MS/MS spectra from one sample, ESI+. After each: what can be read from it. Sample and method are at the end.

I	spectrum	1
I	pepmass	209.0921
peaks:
110.0715   100
125.0712   75 C6H9N2O+ (C4H4O2 lost)
70.0653   72 C4H8N+ (C6H5NO3 lost)
181.0975   55 C9H13N2O2+ (CO lost)
164.1187   54
163.0951   40
84.0810   40 C5H10N+ (C5H3NO3 lost)
181.1340   30
209.0925   27 C10H13N2O3+ (precursor)
181.1086   25
140.0709   21 C7H10NO2+ (C3H3NO lost)
72.0810   16 C4H10N+ (C6H3NO3 lost)
84.0446   15 C4H6NO+ (C6H7NO2 lost)
136.0872   14
166.0615   12
191.0655   12
153.0662   11 C7H9N2O2+ (C3H4O lost)
86.0966   10
126.0553   9 C6H8NO2+ (C4H5NO lost)
192.0773   9
191.1188   7
82.0653   7 C5H8N+ (C5H5NO3 lost)
138.0552   7 C7H8NO2+ (C3H5NO lost)
112.0759   6
164.0821   6
153.1390   6
146.0685   5
154.0740   5
129.1025   5
162.0915   5
124.1124   5
191.0814   4 C10H11N2O2+ (H2O lost)
95.0605   4 C5H7N2+ (C5H6O3 lost)
175.1193   4
147.1135   4
192.1024   4
ID: The ion is C10H13N2O3+. This scan alone may not settle the call. Energy setting: 30.

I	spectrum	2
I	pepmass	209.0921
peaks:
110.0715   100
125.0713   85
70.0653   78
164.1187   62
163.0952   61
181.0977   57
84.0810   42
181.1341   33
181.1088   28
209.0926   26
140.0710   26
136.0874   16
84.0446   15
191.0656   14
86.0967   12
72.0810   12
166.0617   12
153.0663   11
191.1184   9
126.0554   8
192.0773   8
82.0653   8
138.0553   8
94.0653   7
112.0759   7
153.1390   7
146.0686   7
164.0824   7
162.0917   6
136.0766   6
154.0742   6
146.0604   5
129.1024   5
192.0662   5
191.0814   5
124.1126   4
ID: The ion is C10H13N2O3+. This scan alone may not settle the call. Energy setting: 30.

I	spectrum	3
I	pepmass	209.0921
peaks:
110.0715   100
125.0712   78 C6H9N2O+ (C4H4O2 lost)
163.0951   74
70.0653   67 C4H8N+ (C6H5NO3 lost)
164.1186   53
181.0976   52 C9H13N2O2+ (CO lost)
84.0809   43 C5H10N+ (C5H3NO3 lost)
181.1340   36
181.1087   24
94.0653   23 C6H8N+ (C4H5NO3 lost)
140.0709   23 C7H10NO2+ (C3H3NO lost)
209.0926   19 C10H13N2O3+ (precursor)
191.0654   19
136.0872   16
84.0446   14 C4H6NO+ (C6H7NO2 lost)
192.0660   14 C10H10NO3+ (NH3 lost)
136.0762   13 C8H10NO+ (C2H3NO2 lost)
166.0615   13
146.0604   13 C9H8NO+ (CH5NO2 lost)
72.0809   12 C4H10N+ (C6H3NO3 lost)
153.0663   11 C7H9N2O2+ (C3H4O lost)
146.0685   11
86.0966   10
126.0552   9 C6H8NO2+ (C4H5NO lost)
191.1184   9
82.0653   8 C5H8N+ (C5H5NO3 lost)
138.0553   8 C7H8NO2+ (C3H5NO lost)
192.0773   8
162.0917   7
164.0823   6
112.0759   6
154.0739   6
174.0556   6 C10H8NO2+ (H2O + NH3 lost)
153.1388   5
150.0553   5 C8H8NO2+ (C2H5NO lost)
124.1124   4
ID: The ion is C10H13N2O3+. This scan alone may not settle the call. Energy setting: 30.

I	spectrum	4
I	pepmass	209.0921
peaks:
110.0715   100
163.0951   93
125.0713   85 C6H9N2O+ (C4H4O2 lost)
70.0653   77 C4H8N+ (C6H5NO3 lost)
94.0654   61 C6H8N+ (C4H5NO3 lost)
164.1187   57
84.0810   50 C5H10N+ (C5H3NO3 lost)
181.0977   49 C9H13N2O2+ (CO lost)
192.0661   36 C10H10NO3+ (NH3 lost)
181.1341   35
140.0710   34 C7H10NO2+ (C3H3NO lost)
136.0761   33 C8H10NO+ (C2H3NO2 lost)
146.0604   30 C9H8NO+ (CH5NO2 lost)
181.1088   29
209.0928   22 C10H13N2O3+ (precursor)
174.0555   21 C10H8NO2+ (H2O + NH3 lost)
191.0655   20
150.0554   18 C8H8NO2+ (C2H5NO lost)
84.0447   16 C4H6NO+ (C6H7NO2 lost)
136.0872   15
153.0663   14 C7H9N2O2+ (C3H4O lost)
72.0809   14 C4H10N+ (C6H3NO3 lost)
146.0685   14
120.0447   13 C7H6NO+ (C3H7NO2 lost)
163.0872   13 C9H11N2O+ (CH2O2 lost)
126.0553   12 C6H8NO2+ (C4H5NO lost)
86.0967   12
166.0616   12
191.1187   12
162.0918   11
112.0759   10
138.0554   10 C7H8NO2+ (C3H5NO lost)
192.0773   9
74.0239   8 C2H4NO2+ (C8H9NO lost)
164.0821   8
82.0653   7 C5H8N+ (C5H5NO3 lost)
ID: The ion is C10H13N2O3+. Energy setting: 30.

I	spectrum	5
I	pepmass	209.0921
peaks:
94.0653   100 C6H8N+ (C4H5NO3 lost)
163.0950   73
110.0715   66
192.0662   65 C10H10NO3+ (NH3 lost)
125.0712   57 C6H9N2O+ (C4H4O2 lost)
70.0653   56 C4H8N+ (C6H5NO3 lost)
136.0761   53 C8H10NO+ (C2H3NO2 lost)
146.0606   53 C9H8NO+ (CH5NO2 lost)
164.1186   38
181.0977   38 C9H13N2O2+ (CO lost)
84.0810   34 C5H10N+ (C5H3NO3 lost)
174.0554   32 C10H8NO2+ (H2O + NH3 lost)
150.0554   27 C8H8NO2+ (C2H5NO lost)
140.0710   26 C7H10NO2+ (C3H3NO lost)
181.1340   26
120.0447   22 C7H6NO+ (C3H7NO2 lost)
181.1088   18
191.0655   18
74.0238   14 C2H4NO2+ (C8H9NO lost)
84.0446   13 C4H6NO+ (C6H7NO2 lost)
163.0871   13 C9H11N2O+ (CH2O2 lost)
209.0928   13 C10H13N2O3+ (precursor)
99.0079   10 C4H3O3+ (C6H10N2 lost)
146.0685   10
164.0712   9 C9H10NO2+ (CH3NO lost)
72.0810   9 C4H10N+ (C6H3NO3 lost)
86.0966   9
136.0866   9
166.0614   8
162.0916   8
126.0552   8 C6H8NO2+ (C4H5NO lost)
191.1186   7
153.0663   7 C7H9N2O2+ (C3H4O lost)
138.0555   5 C7H8NO2+ (C3H5NO lost)
82.0652   5 C5H8N+ (C5H5NO3 lost)
118.0655   5 C8H8N+ (C2H5NO3 lost)
ID: [M+H]+ of C10H12N2O3, probably Kynurenine, Nc1ccccc1C(=O)CC(N)C(=O)O. Energy setting: 30.
Structure candidates for C10H12N2O3 [M+H]+, most likely first: Kynurenine, Nc1ccccc1C(=O)CC(N)C(=O)O 0.71 | none of these 0.29

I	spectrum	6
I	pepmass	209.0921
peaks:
94.0654   100 C6H8N+ (C4H5NO3 lost)
153.1027   60 C8H13N2O+ (C2O2 lost)
136.0760   58 C8H10NO+ (C2H3NO2 lost)
192.0661   57 C10H10NO3+ (NH3 lost)
146.0605   48 C9H8NO+ (CH5NO2 lost)
125.0713   29 C6H9N2O+ (C4H4O2 lost)
70.0653   29 C4H8N+ (C6H5NO3 lost)
150.0554   28 C8H8NO2+ (C2H5NO lost)
174.0555   26 C10H8NO2+ (H2O + NH3 lost)
139.0870   26 C7H11N2O+ (C3H2O2 lost)
110.0716   22
181.0977   21 C9H13N2O2+ (CO lost)
84.0810   21 C5H10N+ (C5H3NO3 lost)
120.0447   20 C7H6NO+ (C3H7NO2 lost)
209.0926   17 C10H13N2O3+ (precursor)
86.0966   16
163.0872   14 C9H11N2O+ (CH2O2 lost)
129.1027   13
74.0239   13 C2H4NO2+ (C8H9NO lost)
72.0810   13 C4H10N+ (C6H3NO3 lost)
57.0700   13 C4H9+ (C6H4N2O3 lost)
164.1187   12
181.1339   12
179.1548   10
120.0811   10 C8H10N+ (C2H3NO3 lost)
99.0079   9 C4H3O3+ (C6H10N2 lost)
164.0711   9 C9H10NO2+ (CH3NO lost)
181.1089   8
123.0920   8 C7H11N2+ (C3H2O3 lost)
71.0858   6
118.0653   6 C8H8N+ (C2H5NO3 lost)
192.1027   6
191.1185   6
84.0445   5 C4H6NO+ (C6H7NO2 lost)
135.0921   5 C8H11N2+ (C2H2O3 lost)
87.1000   5
ID: [M+H]+ of C10H12N2O3, probably Kynurenine, Nc1ccccc1C(=O)CC(N)C(=O)O. Energy setting: 30.
Structure candidates for C10H12N2O3 [M+H]+, most likely first: Kynurenine, Nc1ccccc1C(=O)CC(N)C(=O)O 0.74 | none of these 0.26

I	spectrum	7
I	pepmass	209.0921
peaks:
94.0654   100 C6H8N+ (C4H5NO3 lost)
153.1027   82 C8H13N2O+ (C2O2 lost)
139.0870   66 C7H11N2O+ (C3H2O2 lost)
192.0662   58 C10H10NO3+ (NH3 lost)
136.0761   54 C8H10NO+ (C2H3NO2 lost)
146.0605   49 C9H8NO+ (CH5NO2 lost)
125.0713   42 C6H9N2O+ (C4H4O2 lost)
70.0654   33 C4H8N+ (C6H5NO3 lost)
174.0555   32 C10H8NO2+ (H2O + NH3 lost)
150.0554   28 C8H8NO2+ (C2H5NO lost)
179.1548   26
84.0810   26 C5H10N+ (C5H3NO3 lost)
181.0978   24 C9H13N2O2+ (CO lost)
110.0715   21
120.0447   21 C7H6NO+ (C3H7NO2 lost)
57.0700   19 C4H9+ (C6H4N2O3 lost)
209.0927   17 C10H13N2O3+ (precursor)
86.0967   17
71.0857   17
181.1341   15
74.0239   15 C2H4NO2+ (C8H9NO lost)
163.0873   14 C9H11N2O+ (CH2O2 lost)
72.0810   13 C4H10N+ (C6H3NO3 lost)
129.1026   12
164.1185   11
123.0920   10 C7H11N2+ (C3H2O3 lost)
99.0078   10 C4H3O3+ (C6H10N2 lost)
181.1089   9
120.0810   9 C8H10N+ (C2H3NO3 lost)
135.0921   8 C8H11N2+ (C2H2O3 lost)
192.1026   8
164.0711   8 C9H10NO2+ (CH3NO lost)
191.1184   5
121.0765   5 C7H9N2+ (C3H4O3 lost)
130.1059   5
87.1000   5
ID: [M+H]+ of C10H12N2O3, probably Kynurenine, Nc1ccccc1C(=O)CC(N)C(=O)O. Energy setting: 30.
Structure candidates for C10H12N2O3 [M+H]+, most likely first: Kynurenine, Nc1ccccc1C(=O)CC(N)C(=O)O 0.78 | none of these 0.22

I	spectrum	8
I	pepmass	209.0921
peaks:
139.0870   100 C7H11N2O+ (C3H2O2 lost)
153.1027   72 C8H13N2O+ (C2O2 lost)
94.0654   63 C6H8N+ (C4H5NO3 lost)
192.0662   39 C10H10NO3+ (NH3 lost)
136.0761   35 C8H10NO+ (C2H3NO2 lost)
179.1548   34
125.0713   33 C6H9N2O+ (C4H4O2 lost)
146.0605   32 C9H8NO+ (CH5NO2 lost)
70.0653   24 C4H8N+ (C6H5NO3 lost)
71.0857   24
181.0978   20 C9H13N2O2+ (CO lost)
174.0555   19 C10H8NO2+ (H2O + NH3 lost)
84.0810   18 C5H10N+ (C5H3NO3 lost)
110.0716   17
150.0553   17 C8H8NO2+ (C2H5NO lost)
57.0701   15 C4H9+ (C6H4N2O3 lost)
181.1342   12
121.0764   11 C7H9N2+ (C3H4O3 lost)
120.0448   11 C7H6NO+ (C3H7NO2 lost)
209.0927   11 C10H13N2O3+ (precursor)
86.0967   10
123.0920   9 C7H11N2+ (C3H2O3 lost)
72.0810   9 C4H10N+ (C6H3NO3 lost)
109.0763   9 C6H9N2+ (C4H4O3 lost)
164.1187   8
192.1027   8
74.0239   8 C2H4NO2+ (C8H9NO lost)
163.0871   8 C9H11N2O+ (CH2O2 lost)
181.1089   8
129.1027   7
164.0712   6 C9H10NO2+ (CH3NO lost)
99.0079   6 C4H3O3+ (C6H10N2 lost)
135.0920   6 C8H11N2+ (C2H2O3 lost)
191.1183   5
120.0811   4 C8H10N+ (C2H3NO3 lost)
84.0445   4 C4H6NO+ (C6H7NO2 lost)
ID: [M+H]+ of C10H12N2O3, probably Kynurenine, Nc1ccccc1C(=O)CC(N)C(=O)O. Energy setting: 30.
Structure candidates for C10H12N2O3 [M+H]+, most likely first: Kynurenine, Nc1ccccc1C(=O)CC(N)C(=O)O 0.78 | none of these 0.22

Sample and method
Source: Bacteroides uniformis
Instrument: Thermo Orbitrap Exploris 480
Study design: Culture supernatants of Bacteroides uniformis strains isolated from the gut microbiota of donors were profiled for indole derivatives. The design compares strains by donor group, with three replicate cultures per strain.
Strain: strain B2
Medium: tryptic soy broth
Material: culture supernatant
Sample: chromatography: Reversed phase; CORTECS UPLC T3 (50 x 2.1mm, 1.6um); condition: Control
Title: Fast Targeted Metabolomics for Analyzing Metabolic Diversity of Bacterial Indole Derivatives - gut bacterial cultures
